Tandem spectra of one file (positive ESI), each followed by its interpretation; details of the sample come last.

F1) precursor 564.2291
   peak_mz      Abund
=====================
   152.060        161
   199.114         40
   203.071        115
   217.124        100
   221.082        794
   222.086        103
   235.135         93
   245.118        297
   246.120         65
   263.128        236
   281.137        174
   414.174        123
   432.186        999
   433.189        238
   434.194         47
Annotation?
Peaks explained: 432.186 C19H30NO10+, 245.118 C15H17O3+. Tentative composition C25H34N5O10+. Estimated probability 0.79. tR 174 s.

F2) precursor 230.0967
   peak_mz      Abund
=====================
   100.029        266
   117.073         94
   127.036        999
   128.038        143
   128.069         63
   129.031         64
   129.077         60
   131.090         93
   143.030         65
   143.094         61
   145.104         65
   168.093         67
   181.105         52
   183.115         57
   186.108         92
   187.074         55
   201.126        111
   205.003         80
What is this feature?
Tentative composition C9H16N3O2S+. This scan alone may not settle the call. tR 241 s.

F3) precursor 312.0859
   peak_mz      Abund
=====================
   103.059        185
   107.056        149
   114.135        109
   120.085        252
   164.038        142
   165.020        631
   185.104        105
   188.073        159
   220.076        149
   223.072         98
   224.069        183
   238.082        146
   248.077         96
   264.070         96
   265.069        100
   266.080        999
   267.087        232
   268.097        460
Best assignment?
Neutral losses: CO2 to 268.097. Formula: undetermined. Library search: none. tR 227 s.

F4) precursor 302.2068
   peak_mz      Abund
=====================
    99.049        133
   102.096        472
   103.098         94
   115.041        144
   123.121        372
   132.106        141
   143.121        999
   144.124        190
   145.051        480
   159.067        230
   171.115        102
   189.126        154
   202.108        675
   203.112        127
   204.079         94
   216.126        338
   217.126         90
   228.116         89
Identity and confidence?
The ion is C14H28N3O4+. This scan alone may not settle the call. Much of the strong signal is not assigned to this ion. tR 173 s.

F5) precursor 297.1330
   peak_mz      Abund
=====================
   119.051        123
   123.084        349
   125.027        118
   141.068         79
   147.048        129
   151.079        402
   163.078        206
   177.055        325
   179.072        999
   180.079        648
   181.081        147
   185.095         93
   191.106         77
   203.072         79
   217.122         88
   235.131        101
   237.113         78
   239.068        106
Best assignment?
Fragments: 237.113 C13H17O4+, 217.122 C14H17O2+, 203.072 C12H11O3+, 179.072 C10H11O3+, 177.055 C10H9O3+, 119.051 C8H7O+. C15H21O6+; most likely C15H20O6 as [M+H]+. No structure assigned. Estimated probability 0.84. tR 223 s.

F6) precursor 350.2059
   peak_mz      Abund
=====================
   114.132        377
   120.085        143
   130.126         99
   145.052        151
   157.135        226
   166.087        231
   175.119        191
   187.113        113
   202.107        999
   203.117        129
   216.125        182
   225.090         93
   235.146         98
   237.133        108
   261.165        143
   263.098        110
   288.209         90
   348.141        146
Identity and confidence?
Tentative composition C18H28N3O4+. This scan alone may not settle the call. tR 187 s.

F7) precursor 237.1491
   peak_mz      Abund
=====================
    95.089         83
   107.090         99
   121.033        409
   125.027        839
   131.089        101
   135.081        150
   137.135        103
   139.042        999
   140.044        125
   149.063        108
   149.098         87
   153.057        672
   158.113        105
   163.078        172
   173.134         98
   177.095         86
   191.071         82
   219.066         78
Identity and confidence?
Tentative composition C14H21O3+. Another ion of the same compound would help confirm this. Much of the strong signal is not assigned to this ion. tR 235 s.

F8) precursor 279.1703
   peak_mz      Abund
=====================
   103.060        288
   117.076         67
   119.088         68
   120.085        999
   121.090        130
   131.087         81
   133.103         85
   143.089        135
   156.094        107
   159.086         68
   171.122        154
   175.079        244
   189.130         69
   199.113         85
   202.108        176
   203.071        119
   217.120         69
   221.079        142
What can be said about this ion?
Peaks explained: 199.113 C14H15O+, 189.130 C13H17O+, 133.103 C10H13+, 131.087 C10H11+. The ion is C15H23N2O3+. Much of the strong signal is not assigned to this ion. tR 175 s.

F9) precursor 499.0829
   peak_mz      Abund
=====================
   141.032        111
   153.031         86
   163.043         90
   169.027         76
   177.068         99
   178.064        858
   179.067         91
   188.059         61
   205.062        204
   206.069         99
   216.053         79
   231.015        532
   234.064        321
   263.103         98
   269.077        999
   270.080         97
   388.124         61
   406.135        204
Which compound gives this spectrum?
Reads as calcium adduct ion (CaC16H24N2O12Na+). Estimated probability 0.50. tR 183 s.

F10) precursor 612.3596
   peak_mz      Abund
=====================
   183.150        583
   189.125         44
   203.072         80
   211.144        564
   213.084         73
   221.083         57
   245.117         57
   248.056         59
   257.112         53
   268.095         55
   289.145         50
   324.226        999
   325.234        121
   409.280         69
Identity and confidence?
Assigned ions: 324.226 C12H30N5O5+, 268.095 C11H14N3O5+, 245.117 C15H17O3+, 213.084 C4H13N4O6+, 203.072 C12H11O3+, 183.150 C10H19N2O+. Tentative composition C29H50N5O9+. Estimated probability 0.51. tR 184 s.

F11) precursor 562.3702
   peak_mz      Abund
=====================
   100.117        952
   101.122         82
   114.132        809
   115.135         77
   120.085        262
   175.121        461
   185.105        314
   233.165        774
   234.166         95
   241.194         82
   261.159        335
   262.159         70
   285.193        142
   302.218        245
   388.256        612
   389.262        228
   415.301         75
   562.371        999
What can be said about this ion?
Assigned ions: 388.256 C17H34N5O5+, 233.165 C14H21N2O+, 175.121 C6H15N4O2+. Tentative composition C28H48N7O5+. Estimated probability 0.69. tR 212 s.

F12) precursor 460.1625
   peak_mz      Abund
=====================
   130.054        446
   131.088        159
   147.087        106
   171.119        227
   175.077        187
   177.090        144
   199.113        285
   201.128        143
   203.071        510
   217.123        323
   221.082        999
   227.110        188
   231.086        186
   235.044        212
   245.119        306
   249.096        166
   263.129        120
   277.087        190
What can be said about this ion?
Tentative composition C20H30NO9S+. Estimated probability 0.51. tR 170 s.

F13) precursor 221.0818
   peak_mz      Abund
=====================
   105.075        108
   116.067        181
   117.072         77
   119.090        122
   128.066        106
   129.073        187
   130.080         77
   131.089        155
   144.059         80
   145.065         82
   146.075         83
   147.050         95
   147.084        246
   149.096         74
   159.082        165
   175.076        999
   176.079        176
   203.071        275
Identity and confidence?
Tentative composition C12H13O4+. Estimated probability 0.71. tR 192 s.

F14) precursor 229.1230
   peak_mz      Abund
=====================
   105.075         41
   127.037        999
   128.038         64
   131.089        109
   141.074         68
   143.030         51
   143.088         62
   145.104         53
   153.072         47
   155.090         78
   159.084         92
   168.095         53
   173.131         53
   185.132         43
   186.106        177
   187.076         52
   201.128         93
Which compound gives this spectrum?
Tentative composition C15H17O2+. This scan alone may not settle the call. Much of the strong signal is not assigned to this ion. tR 240 s.

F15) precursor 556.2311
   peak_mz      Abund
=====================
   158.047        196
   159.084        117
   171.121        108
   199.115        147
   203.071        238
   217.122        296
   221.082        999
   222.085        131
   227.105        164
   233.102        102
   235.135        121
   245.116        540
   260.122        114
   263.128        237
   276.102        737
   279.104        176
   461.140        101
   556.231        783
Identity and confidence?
Formula: undetermined. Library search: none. tR 185 s.

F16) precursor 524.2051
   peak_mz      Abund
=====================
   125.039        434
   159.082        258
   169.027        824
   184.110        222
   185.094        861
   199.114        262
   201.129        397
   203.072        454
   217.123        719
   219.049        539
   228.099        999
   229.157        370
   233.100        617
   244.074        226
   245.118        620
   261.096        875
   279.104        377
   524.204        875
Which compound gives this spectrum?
Formula: undetermined. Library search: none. tR 200 s.

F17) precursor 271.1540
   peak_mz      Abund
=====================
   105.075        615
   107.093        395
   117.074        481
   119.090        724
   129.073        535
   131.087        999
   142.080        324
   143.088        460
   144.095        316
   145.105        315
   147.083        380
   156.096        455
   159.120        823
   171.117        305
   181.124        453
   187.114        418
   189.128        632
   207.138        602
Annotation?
Neutral losses: CH2O2 + H2O to 207.138. Main product ions: 189.128 C13H17O+, 131.087 C10H11+. C14H23O5+; most likely C14H22O5 as [M+H]+. No structure assigned. Much of the strong signal is not assigned to this ion. tR 173 s.

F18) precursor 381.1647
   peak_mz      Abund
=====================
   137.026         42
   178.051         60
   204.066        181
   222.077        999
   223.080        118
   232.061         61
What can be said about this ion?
Fragment formulas: 232.061 C12H10NO4+, 222.077 C11H12NO4+, 204.066 C11H10NO3+. C18H25N2O7+; most likely C18H24N2O7 as [M+H]+. No structure assigned. Likely class: Carboxylic acids and derivatives. Estimated probability 0.81. tR 192 s.

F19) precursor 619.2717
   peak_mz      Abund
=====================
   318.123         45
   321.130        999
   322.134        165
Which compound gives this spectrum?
Tentative composition C30H44NaO12+. This scan alone may not settle the call. Estimated probability 0.88. tR 188 s.

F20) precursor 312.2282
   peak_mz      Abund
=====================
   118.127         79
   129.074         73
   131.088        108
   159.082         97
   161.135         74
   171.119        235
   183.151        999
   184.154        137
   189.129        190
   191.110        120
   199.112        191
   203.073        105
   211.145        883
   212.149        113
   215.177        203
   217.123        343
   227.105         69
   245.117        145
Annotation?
C16H30N3O3+; most likely C16H29N3O3 as [M+H]+. No structure assigned. Estimated probability 0.77. tR 237 s.
Structure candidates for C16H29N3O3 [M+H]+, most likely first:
- CCC(C)C(NC(=O)C1CCCN1)C(=O)NC(C=O)C(C)C (0.08)
- CC(C)CC(NC(=O)C1CCCN1)C(=O)NC(C=O)C(C)C (in silico) (0.03)
- none of these (0.89)

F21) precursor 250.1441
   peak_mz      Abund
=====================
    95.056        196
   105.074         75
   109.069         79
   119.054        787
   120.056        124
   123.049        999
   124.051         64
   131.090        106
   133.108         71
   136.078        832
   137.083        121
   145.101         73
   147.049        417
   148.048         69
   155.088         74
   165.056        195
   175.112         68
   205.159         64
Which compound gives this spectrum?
Fragment formulas: 175.112 C12H15O+, 165.056 C9H9O3+, 145.101 C11H13+. The ion is C14H20NO3+. Much of the strong signal is not assigned to this ion. tR 207 s.

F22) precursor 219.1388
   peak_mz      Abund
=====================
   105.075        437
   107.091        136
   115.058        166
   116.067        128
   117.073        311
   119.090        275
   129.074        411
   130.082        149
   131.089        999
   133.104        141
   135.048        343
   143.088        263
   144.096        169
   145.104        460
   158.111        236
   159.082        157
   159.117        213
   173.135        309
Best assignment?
Neutral losses: CH2O2 to 173.135. Fragment formulas: 173.135 C13H17+, 159.117 C12H15+, 159.082 C11H11O+, 143.088 C11H11+. C14H19O2+; most likely C14H18O2 as [M+H]+. No structure assigned. Much of the strong signal is not assigned to this ion. tR 233 s.

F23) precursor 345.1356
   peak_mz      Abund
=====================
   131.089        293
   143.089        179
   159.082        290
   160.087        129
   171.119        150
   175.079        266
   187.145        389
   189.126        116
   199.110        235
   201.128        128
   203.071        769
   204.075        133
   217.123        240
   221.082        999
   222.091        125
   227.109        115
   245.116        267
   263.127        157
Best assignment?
Fragments with one fitting formula: 171.119 C13H15+. Formula: undetermined. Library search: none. tR 176 s.

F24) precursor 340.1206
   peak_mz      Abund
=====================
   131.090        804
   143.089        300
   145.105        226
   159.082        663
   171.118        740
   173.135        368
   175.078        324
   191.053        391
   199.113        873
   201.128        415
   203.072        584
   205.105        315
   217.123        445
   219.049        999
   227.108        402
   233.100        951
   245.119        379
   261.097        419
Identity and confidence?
Main product ions: 233.100 C14H17OS+, 219.049 C12H11O2S+, 199.113 C14H15O+. Tentative composition C16H22NO5S+. Estimated probability 0.51. tR 170 s.

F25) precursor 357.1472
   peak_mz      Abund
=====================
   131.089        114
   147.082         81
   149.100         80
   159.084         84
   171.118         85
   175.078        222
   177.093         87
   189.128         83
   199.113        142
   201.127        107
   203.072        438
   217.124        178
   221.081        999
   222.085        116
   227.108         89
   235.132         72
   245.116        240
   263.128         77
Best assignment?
Fragments with one fitting formula: 171.118 C13H15+. Formula: undetermined. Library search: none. tR 180 s.

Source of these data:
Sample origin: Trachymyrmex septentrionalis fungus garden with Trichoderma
Instrument: impact
Sample: material: fungus garden; treatment: Trichoderma sp. JKS1884; extract: dichloromethane-methanol 2:1
Study: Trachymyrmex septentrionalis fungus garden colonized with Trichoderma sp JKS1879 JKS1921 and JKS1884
Tags: Fungus garden, Trichoderma
